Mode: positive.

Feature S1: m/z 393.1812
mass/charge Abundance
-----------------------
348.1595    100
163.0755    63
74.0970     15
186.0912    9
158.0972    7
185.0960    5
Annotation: Low-mass fragments fit 158.0972 C11H12N+, 74.0970 C4H12N+. No confident formula. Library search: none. Retention 497 s.

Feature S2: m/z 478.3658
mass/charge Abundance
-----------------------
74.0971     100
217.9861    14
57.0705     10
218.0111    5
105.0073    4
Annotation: Low-mass fragments fit 74.0971 C4H12N+, 57.0705 C4H9+. Tentative formulas, best first: C25H53NO5P+ (score 0.26, explains 52%). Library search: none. Retention 519 s.

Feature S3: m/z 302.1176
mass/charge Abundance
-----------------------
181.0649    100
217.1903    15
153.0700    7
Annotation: Main product ions: 181.0649 C13H9O+, 153.0700 C12H9+. Tentative composition C20H16NO2+. Estimated probability 0.73. Retention 526 s.

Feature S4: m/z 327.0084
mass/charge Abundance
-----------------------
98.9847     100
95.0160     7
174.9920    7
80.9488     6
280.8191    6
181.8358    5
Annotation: Composition C9H19Cl3O4P+; not identified further. Retention 536 s.

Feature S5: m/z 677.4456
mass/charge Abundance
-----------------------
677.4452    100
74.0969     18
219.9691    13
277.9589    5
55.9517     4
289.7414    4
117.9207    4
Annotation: Tentative composition C33H66NaO12+. Another ion of the same compound would help confirm this. Retention 556 s.

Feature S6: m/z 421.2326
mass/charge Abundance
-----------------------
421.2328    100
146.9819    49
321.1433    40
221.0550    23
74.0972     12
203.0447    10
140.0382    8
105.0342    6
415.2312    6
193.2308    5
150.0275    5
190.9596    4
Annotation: Fragment formulas: 221.0550 C6H15NaO5P+, 203.0447 C6H13NaO4P+, 146.9819 C2H5NaO4P+, 105.0342 C7H5O+. [M+Na]+ of C18H39O7P; best candidate, uncertain: Tri(butoxyethyl)phosphate, CCCCOCCOP(=O)(OCCOCCCC)OCCOCCCC. Likely class: Organic phosphoric acids and derivatives. Estimated probability 0.69. Retention 604 s.
Candidates for C18H39O7P [M+Na]+, with the chance of each: Tri(butoxyethyl)phosphate, CCCCOCCOP(=O)(OCCOCCCC)OCCOCCCC (0.75) | not listed (0.25)

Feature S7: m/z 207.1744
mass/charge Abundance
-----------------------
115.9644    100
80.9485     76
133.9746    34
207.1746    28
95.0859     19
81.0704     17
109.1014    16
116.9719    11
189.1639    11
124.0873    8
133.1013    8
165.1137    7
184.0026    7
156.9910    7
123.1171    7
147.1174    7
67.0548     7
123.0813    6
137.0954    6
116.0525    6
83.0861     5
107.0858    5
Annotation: Precursor loses H2O to 189.1639. Composition C14H23O+; not identified further. This scan alone may not settle the call. Much of the strong signal is not assigned to this ion. Retention 634 s.

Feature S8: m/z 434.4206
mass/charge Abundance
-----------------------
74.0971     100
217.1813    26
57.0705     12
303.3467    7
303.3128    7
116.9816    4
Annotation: Low-mass fragments fit 74.0971 C4H12N+, 57.0705 C4H9+. No confident formula. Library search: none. Retention 670 s.

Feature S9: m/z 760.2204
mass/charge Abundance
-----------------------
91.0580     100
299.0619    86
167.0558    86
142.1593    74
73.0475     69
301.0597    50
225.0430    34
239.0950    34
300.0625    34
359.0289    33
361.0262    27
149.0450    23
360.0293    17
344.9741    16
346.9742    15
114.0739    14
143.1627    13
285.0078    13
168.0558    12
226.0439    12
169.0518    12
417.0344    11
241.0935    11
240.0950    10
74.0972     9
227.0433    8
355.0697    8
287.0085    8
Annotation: Reads as siloxane background ion. Estimated probability 0.95. Retention 753 s.

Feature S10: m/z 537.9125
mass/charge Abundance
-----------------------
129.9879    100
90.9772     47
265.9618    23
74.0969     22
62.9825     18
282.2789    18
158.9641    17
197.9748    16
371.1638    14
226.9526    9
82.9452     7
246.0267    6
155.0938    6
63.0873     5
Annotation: Reads as inorganic or metal-containing ion. Estimated probability 0.80. Retention 761 s.

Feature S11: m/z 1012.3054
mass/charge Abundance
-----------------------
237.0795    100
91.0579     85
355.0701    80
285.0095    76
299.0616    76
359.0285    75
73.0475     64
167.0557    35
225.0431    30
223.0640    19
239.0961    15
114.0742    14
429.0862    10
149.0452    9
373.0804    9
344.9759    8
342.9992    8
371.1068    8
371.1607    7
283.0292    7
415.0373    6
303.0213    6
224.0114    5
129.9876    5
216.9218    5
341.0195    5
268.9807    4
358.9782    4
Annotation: Reads as siloxane background ion. Estimated probability 0.95. Retention 832 s.

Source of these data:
Source given for the study: environmental samples
MS platform: Q Exactive HF
Preparation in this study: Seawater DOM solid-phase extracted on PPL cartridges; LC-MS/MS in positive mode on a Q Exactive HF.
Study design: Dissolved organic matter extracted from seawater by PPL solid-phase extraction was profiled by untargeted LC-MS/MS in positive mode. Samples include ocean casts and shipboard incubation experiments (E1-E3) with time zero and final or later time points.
Run details: material: seawater dissolved organic matter; method: LC-MS/MS positive mode, Q Exactive HF; extract: PPL solid-phase extraction; setting: ocean cast 12
Data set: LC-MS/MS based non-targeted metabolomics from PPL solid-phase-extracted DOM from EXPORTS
Keywords: DOM, LC-MS/MS
Repository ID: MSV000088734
